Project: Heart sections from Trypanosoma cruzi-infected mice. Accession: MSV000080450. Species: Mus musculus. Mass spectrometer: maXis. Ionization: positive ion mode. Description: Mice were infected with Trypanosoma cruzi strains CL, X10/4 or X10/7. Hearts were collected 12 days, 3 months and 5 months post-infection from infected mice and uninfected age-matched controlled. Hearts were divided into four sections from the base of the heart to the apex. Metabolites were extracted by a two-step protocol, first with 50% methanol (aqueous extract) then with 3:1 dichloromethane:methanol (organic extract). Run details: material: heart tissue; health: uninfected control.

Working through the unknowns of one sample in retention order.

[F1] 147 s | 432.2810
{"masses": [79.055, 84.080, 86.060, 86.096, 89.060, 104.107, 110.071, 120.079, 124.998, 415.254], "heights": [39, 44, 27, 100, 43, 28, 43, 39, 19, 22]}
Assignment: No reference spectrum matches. No confident formula. Precursor loses NH3 to 415.254. Low-mass fragments fit 104.107 C5H14NO+, 89.060 C4H9O2+, 86.096 C5H12N+, 86.060 C4H8NO+, 84.080 C5H10N+, 79.055 C6H7+. Commonly read as 104.107 (choline), 89.060 (polyethylene glycol unit), 84.080 (lysine or pipecolate immonium), though other structures fit.

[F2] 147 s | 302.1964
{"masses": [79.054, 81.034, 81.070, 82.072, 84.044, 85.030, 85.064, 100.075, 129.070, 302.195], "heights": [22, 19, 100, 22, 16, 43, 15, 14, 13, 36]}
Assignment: C15H28NO5+; most likely C15H27NO5 as [M+H]+. No structure assigned. A better scan would help confirm this.
Peak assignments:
- m/z 79.054 C6H7+
- m/z 81.034 C5H5O+
- m/z 81.070 C6H9+
- m/z 84.044 C4H6NO+
- m/z 85.030 C4H5O2+
- m/z 85.064 C5H9O+
- m/z 100.075 C5H10NO+
- m/z 129.070 C10H9+
- m/z 302.195 C15H28NO5+ precursor

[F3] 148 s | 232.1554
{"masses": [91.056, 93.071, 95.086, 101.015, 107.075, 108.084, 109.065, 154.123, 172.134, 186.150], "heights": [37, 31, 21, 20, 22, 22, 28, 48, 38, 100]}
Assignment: Ion formula probably C11H22NO4+.
Peak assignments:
- m/z 91.056 C7H7+
- m/z 93.071 C7H9+
- m/z 95.086 C7H11+
- m/z 109.065 C7H9O+
- m/z 154.123 C9H16NO+ loss of C2H6O3
- m/z 172.134 C9H18NO2+ loss of C2H4O2
- m/z 186.150 C10H20NO2+ loss of CH2O2

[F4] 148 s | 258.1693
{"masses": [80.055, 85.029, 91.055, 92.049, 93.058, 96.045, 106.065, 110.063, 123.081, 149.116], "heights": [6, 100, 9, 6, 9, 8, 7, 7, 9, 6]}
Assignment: Ion formula probably C13H24NO4+. A better scan would help confirm this.
Peak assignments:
- m/z 85.029 C4H5O2+
- m/z 91.055 C7H7+
- m/z 92.049 C6H6N+
- m/z 96.045 C5H6NO+
- m/z 106.065 C7H8N+
- m/z 123.081 C8H11O+
- m/z 149.116 C7H17O3+

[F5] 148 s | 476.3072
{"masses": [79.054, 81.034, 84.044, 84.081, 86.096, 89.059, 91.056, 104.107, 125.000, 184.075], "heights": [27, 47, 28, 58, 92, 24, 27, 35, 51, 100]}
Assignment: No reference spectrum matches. No confident formula. Low-mass fragments fit 104.107 C5H14NO+, 89.059 C4H9O2+, 86.096 C5H12N+, 84.081 C5H10N+. Commonly read as 104.107 (choline), 89.059 (polyethylene glycol unit), 84.081 (lysine or pipecolate immonium), though other structures fit.

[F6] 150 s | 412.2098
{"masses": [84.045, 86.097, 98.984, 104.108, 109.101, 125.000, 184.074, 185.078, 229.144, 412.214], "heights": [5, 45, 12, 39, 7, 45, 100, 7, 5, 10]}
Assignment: A weak lead: LPC 9:1;O, C17H34NO8P, [M+H]+.
Peak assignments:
- m/z 84.045 C4H6NO+
- m/z 86.097 C5H12N+
- m/z 98.984 H4O4P+
- m/z 104.108 C5H14NO+
- m/z 109.101 C8H13+
- m/z 125.000 C2H6O4P+
- m/z 184.074 C5H15NO4P+
- m/z 229.144 C12H21O4+
- m/z 412.214 C17H35NO8P+ precursor

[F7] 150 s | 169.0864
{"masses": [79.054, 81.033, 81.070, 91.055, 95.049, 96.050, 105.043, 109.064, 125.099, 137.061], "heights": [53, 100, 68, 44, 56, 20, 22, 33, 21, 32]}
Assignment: C9H13O3+; most likely C9H12O3 as [M+H]+. No structure assigned.
Peak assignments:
- m/z 79.054 C6H7+ loss of C3H6O3
- m/z 81.033 C5H5O+ loss of C4H8O2
- m/z 81.070 C6H9+ loss of C3H4O3
- m/z 91.055 C7H7+ loss of C2H6O3
- m/z 95.049 C6H7O+ loss of C3H6O2
- m/z 109.064 C7H9O+ loss of C2H4O2
- m/z 137.061 C8H9O2+ loss of CH4O

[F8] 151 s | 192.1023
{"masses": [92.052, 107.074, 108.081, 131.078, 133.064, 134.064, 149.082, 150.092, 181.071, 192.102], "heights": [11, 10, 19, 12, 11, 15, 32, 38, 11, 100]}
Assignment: The ion is C11H14NO2+.

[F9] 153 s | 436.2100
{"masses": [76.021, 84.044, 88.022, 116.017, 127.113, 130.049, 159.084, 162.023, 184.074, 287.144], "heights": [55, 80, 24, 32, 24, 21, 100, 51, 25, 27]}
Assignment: C18H34N3O7S+; most likely C18H33N3O7S as [M+H]+. No structure assigned.
Chance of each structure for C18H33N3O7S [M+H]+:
- NC(CCC(=O)NC(CSCCCCCCCCO)C(=O)NCC(=O)O)C(=O)O (in silico) 0.06
- CCCCCC(CCO)SCC(NC(=O)CCC(N)C(=O)O)C(=O)NCC(=O)O (in silico) 0.05
- Glutamyl-S-(C8H17O)-cysteinylglycine, CCCCCCCC(O)SCC(NC(=O)CCC(N)C(=O)O)C(=O)NCC(=O)O 0.03
- not listed 0.86
Peak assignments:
- m/z 76.021 C2H6NS+
- m/z 84.044 C4H6NO+
- m/z 88.022 C3H6NS+
- m/z 116.017 C4H6NOS+
- m/z 127.113 C8H15O+
- m/z 130.049 C5H8NO3+
- m/z 159.084 C8H15OS+
- m/z 162.023 C5H8NO3S+
- m/z 287.144 C13H23N2O3S+

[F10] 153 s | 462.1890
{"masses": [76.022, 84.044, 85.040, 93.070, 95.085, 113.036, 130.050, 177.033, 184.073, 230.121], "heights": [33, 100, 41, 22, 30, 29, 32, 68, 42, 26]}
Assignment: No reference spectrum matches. No confident formula. Low-mass fragments fit 93.070 C7H9+, 85.040 C3H5N2O+.

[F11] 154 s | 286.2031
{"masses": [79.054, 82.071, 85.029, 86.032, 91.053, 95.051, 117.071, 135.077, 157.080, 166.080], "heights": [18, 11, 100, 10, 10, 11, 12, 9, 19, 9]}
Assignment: The ion is C15H28NO4+. A better scan would help confirm this.
Peak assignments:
- m/z 79.054 C6H7+
- m/z 85.029 C4H5O2+
- m/z 91.053 C7H7+
- m/z 95.051 C6H7O+
- m/z 117.071 C9H9+

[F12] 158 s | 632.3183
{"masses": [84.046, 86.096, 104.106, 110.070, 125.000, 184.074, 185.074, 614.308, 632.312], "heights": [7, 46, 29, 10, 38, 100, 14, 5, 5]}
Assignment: Ion formula probably C30H51NO11P+. This ion alone may not settle the call.
Peak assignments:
- m/z 84.046 C4H6NO+
- m/z 86.096 C5H12N+
- m/z 104.106 C5H14NO+
- m/z 125.000 C2H6O4P+
- m/z 184.074 C5H15NO4P+
- m/z 614.308 C30H49NO10P+ loss of H2O

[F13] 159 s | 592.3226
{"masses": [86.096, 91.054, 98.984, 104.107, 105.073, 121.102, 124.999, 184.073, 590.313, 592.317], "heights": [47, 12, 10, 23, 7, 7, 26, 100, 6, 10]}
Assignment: Tentatively 2-(prostaglandin H2)-glycero-3-phosphocholine, CCCCCC(O)C=CC1C2CC(OO2)C1CC=CCCCC(=O)OC(CO)COP(=O)([O-])OCC[N+](C)(C)C or a related isomer (C28H50NO10P, [M+H]+). Class: Fatty Acyls.
Chance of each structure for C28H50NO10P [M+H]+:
- 2-(prostaglandin H2)-glycero-3-phosphocholine, CCCCCC(O)C=CC1C2CC(OO2)C1CC=CCCCC(=O)OC(CO)COP(=O)([O-])OCC[N+](C)(C)C 0.16
- 2-(prostaglandin E2)-glycero-3-phosphocholine, CCCCCC(O)C=CC1C(O)CC(=O)C1CC=CCCCC(=O)OC(CO)COP(=O)([O-])OCC[N+](C)(C)C 0.12
- not listed 0.72
Peak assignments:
- m/z 86.096 C5H12N+
- m/z 91.054 C7H7+
- m/z 98.984 H4O4P+
- m/z 104.107 C5H14NO+
- m/z 121.102 C9H13+
- m/z 124.999 C2H6O4P+
- m/z 184.073 C5H15NO4P+

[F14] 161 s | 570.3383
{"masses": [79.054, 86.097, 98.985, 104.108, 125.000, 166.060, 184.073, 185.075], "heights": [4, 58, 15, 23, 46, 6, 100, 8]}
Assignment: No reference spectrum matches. No confident formula. Low-mass fragments fit 104.108 C5H14NO+, 86.097 C5H12N+. Commonly read as 104.108 (choline), though other structures fit.

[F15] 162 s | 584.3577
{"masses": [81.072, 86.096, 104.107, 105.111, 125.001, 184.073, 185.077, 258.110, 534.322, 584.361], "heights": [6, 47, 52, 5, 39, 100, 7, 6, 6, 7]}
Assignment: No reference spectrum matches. Ranked ion formulas (unconfirmed): C32H51NNaO7+, score 0.24. Low-mass fragments fit 104.107 C5H14NO+, 86.096 C5H12N+, 81.072 C6H9+. Commonly read as 104.107 (choline), though other structures fit.

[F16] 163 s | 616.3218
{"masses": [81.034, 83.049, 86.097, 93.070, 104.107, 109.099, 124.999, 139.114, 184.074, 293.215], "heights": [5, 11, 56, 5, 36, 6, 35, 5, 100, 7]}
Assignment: A weak lead: LPC 22:6;O3, C30H50NO10P, [M+H]+.
Peak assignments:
- m/z 81.034 C5H5O+
- m/z 83.049 C5H7O+
- m/z 86.097 C5H12N+
- m/z 93.070 C7H9+
- m/z 104.107 C5H14NO+
- m/z 124.999 C2H6O4P+
- m/z 184.074 C5H15NO4P+

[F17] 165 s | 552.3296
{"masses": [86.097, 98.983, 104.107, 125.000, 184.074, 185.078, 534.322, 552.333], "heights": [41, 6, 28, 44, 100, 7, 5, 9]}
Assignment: A weak lead: PC 18:1;O, C26H50NO9P, [M+H]+.
Peak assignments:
- m/z 86.097 C5H12N+
- m/z 98.983 H4O4P+
- m/z 104.107 C5H14NO+
- m/z 125.000 C2H6O4P+
- m/z 184.074 C5H15NO4P+
- m/z 534.322 C26H49NO8P+ loss of H2O
- m/z 552.333 C26H51NO9P+ precursor

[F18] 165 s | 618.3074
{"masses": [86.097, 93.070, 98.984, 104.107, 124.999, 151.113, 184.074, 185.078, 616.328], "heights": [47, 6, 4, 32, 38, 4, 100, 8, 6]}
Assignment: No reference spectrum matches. No confident formula. Low-mass fragments fit 104.107 C5H14NO+, 86.097 C5H12N+. Commonly read as 104.107 (choline), though other structures fit.

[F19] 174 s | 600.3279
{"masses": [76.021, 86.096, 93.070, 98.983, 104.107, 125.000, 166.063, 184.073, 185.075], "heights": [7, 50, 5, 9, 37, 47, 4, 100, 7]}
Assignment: C30H51NO9P+; most likely C30H50NO9P as [M+H]+. No structure assigned. Class: Glycerophospholipids.
Peak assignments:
- m/z 86.096 C5H12N+
- m/z 93.070 C7H9+
- m/z 98.983 H4O4P+
- m/z 104.107 C5H14NO+
- m/z 125.000 C2H6O4P+
- m/z 166.063 C5H13NO3P+
- m/z 184.073 C5H15NO4P+

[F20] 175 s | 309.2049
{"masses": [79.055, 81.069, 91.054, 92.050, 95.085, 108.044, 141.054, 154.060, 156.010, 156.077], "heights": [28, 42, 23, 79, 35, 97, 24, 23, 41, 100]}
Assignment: Ion formula probably C18H29O4+. A better scan would help confirm this.

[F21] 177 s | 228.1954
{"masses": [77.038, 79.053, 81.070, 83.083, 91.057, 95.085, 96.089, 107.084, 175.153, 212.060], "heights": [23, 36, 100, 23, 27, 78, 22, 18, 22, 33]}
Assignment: Ion formula probably C13H26NO2+.
Peak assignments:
- m/z 77.038 C6H5+
- m/z 79.053 C6H7+
- m/z 81.070 C6H9+
- m/z 95.085 C7H11+
- m/z 107.084 C8H11+

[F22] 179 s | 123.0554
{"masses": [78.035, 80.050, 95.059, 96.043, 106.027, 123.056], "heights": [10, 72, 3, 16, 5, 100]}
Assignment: Likely Nicotinamide, NC(=O)c1cccnc1 (C6H6N2O, [M+H]+). Class: Pyridines and derivatives. A better scan would help confirm this.
Chance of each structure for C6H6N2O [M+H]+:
- Nicotinamide, NC(=O)c1cccnc1 0.88
- not listed 0.12
Peak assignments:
- m/z 78.035 C5H4N+ loss of CH3NO
- m/z 80.050 C5H6N+ loss of HNCO
- m/z 123.056 C6H7N2O+ precursor

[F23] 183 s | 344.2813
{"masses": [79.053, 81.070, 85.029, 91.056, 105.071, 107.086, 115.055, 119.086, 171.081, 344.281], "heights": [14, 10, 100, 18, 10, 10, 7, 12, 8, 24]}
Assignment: Ion formula probably C19H38NO4+. Class: Fatty Acyls.
Peak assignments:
- m/z 79.053 C6H7+
- m/z 81.070 C6H9+
- m/z 85.029 C4H5O2+
- m/z 105.071 C8H9+
- m/z 107.086 C8H11+
- m/z 115.055 C9H7+
- m/z 119.086 C9H11+
- m/z 344.281 C19H38NO4+ precursor

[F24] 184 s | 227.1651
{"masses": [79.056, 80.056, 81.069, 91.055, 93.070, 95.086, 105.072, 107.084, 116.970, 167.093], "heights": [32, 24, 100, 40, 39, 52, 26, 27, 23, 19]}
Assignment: Ion formula probably C13H23O3+. Much of the strong signal is not assigned to this ion.

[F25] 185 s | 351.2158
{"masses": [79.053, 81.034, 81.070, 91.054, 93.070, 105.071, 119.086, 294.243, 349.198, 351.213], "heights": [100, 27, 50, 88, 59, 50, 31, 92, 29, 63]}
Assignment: C20H31O5+; most likely C20H30O5 as [M+H]+. No structure assigned.
Peak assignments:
- m/z 79.053 C6H7+
- m/z 81.034 C5H5O+
- m/z 81.070 C6H9+
- m/z 91.054 C7H7+
- m/z 93.070 C7H9+
- m/z 105.071 C8H9+
- m/z 119.086 C9H11+
- m/z 351.213 C20H31O5+ precursor

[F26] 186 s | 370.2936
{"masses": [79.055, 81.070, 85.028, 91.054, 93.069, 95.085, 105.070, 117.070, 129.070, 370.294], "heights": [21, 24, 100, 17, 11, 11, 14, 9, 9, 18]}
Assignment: Ion formula probably C21H40NO4+.
Peak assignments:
- m/z 79.055 C6H7+
- m/z 81.070 C6H9+
- m/z 85.028 C4H5O2+
- m/z 91.054 C7H7+
- m/z 93.069 C7H9+
- m/z 95.085 C7H11+
- m/z 105.070 C8H9+
- m/z 117.070 C9H9+
- m/z 129.070 C10H9+
- m/z 370.294 C21H40NO4+ precursor

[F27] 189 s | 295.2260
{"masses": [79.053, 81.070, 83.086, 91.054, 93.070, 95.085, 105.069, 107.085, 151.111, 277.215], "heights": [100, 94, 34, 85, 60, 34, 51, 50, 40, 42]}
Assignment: The ion is C18H31O3+. A better scan would help confirm this.
Peak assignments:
- m/z 79.053 C6H7+
- m/z 81.070 C6H9+
- m/z 83.086 C6H11+
- m/z 91.054 C7H7+
- m/z 93.070 C7H9+
- m/z 95.085 C7H11+
- m/z 105.069 C8H9+
- m/z 107.085 C8H11+
- m/z 151.111 C10H15O+
- m/z 277.215 C18H29O2+ loss of H2O

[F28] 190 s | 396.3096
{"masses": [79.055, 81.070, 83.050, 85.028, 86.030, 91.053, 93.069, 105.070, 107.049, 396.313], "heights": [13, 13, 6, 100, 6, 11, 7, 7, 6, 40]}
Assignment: Ion formula probably C23H42NO4+.
Peak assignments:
- m/z 79.055 C6H7+
- m/z 81.070 C6H9+
- m/z 83.050 C5H7O+
- m/z 85.028 C4H5O2+
- m/z 91.053 C7H7+
- m/z 93.069 C7H9+
- m/z 105.070 C8H9+
- m/z 107.049 C7H7O+
- m/z 396.313 C23H42NO4+ precursor

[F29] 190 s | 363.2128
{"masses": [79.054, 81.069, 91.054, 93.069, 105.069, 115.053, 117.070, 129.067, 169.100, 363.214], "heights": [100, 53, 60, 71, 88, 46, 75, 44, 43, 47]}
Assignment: Ion formula probably C21H31O5+. A better scan would help confirm this.
Peak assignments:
- m/z 79.054 C6H7+
- m/z 81.069 C6H9+
- m/z 91.054 C7H7+
- m/z 93.069 C7H9+
- m/z 105.069 C8H9+
- m/z 115.053 C9H7+
- m/z 117.070 C9H9+
- m/z 169.100 C13H13+
- m/z 363.214 C21H31O5+ precursor

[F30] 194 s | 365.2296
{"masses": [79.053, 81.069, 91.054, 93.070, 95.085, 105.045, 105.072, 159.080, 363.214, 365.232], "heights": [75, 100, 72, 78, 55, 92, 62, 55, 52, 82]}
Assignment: C19H34NaO5+; most likely C19H34O5 as [M+Na]+. No structure assigned. This ion alone may not settle the call.
Peak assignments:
- m/z 81.069 C6H9+
- m/z 91.054 C7H7+
- m/z 93.070 C7H9+
- m/z 95.085 C7H11+
- m/z 365.232 C19H34NaO5+ precursor

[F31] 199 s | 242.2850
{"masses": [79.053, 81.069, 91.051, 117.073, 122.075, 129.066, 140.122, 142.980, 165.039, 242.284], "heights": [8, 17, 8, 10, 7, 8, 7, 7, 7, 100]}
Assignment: Ion formula probably C16H36N+.

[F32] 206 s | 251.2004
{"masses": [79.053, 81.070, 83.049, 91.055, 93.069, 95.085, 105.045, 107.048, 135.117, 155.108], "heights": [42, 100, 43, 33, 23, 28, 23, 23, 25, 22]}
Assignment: Ion formula probably C16H27O2+.
Peak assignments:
- m/z 79.053 C6H7+
- m/z 81.070 C6H9+
- m/z 83.049 C5H7O+
- m/z 91.055 C7H7+
- m/z 93.069 C7H9+
- m/z 95.085 C7H11+
- m/z 107.048 C7H7O+
- m/z 135.117 C10H15+
- m/z 155.108 C9H15O2+ loss of C7H12

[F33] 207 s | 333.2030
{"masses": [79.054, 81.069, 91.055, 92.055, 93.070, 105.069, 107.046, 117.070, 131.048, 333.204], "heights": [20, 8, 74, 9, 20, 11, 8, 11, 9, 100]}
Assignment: Ion formula probably C20H29O4+.
Peak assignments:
- m/z 79.054 C6H7+
- m/z 81.069 C6H9+
- m/z 91.055 C7H7+
- m/z 93.070 C7H9+
- m/z 105.069 C8H9+
- m/z 117.070 C9H9+
- m/z 131.048 C9H7O+
- m/z 333.204 C20H29O4+ precursor

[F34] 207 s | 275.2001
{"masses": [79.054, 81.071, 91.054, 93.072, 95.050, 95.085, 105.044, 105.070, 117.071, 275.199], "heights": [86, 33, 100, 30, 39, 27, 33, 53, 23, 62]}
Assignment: Tentatively Nandrolone, CC12CCC3C4CCC(=O)C=C4CCC3C1CCC2O (C18H26O2, [M+H]+).
Chance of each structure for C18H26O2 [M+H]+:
- Nandrolone, CC12CCC3C4CCC(=O)C=C4CCC3C1CCC2O 0.56
- CC12CC3CCC4=CC(=O)CCC4C3CC1CCC2O 0.07
- 17beta-hydroxy-3-oxo-19-nor-5alpha-androst-1-ene, CC12CCC3C4=CCC(=O)CC4CCC3C1CCC2O 0.05
- not listed 0.32
Peak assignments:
- m/z 79.054 C6H7+
- m/z 81.071 C6H9+
- m/z 91.054 C7H7+
- m/z 95.050 C6H7O+
- m/z 95.085 C7H11+
- m/z 105.070 C8H9+
- m/z 117.071 C9H9+
- m/z 275.199 C18H27O2+ precursor
